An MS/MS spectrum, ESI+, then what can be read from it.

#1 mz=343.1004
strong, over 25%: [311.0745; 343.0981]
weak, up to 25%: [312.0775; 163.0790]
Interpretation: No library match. Candidate ion formulas, none certain: C19H19O4S+ (72% of fragment height). Losses from the precursor: CH4O to 311.0745. RT = 2.6 min

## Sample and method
Sample origin: Cyanobacteria
Instrument: maXis
Study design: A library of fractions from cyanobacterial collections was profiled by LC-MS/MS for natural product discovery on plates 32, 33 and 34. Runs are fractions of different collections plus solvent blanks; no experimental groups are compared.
Dataset: Cyanobacteria Plate 32 33 34
Repository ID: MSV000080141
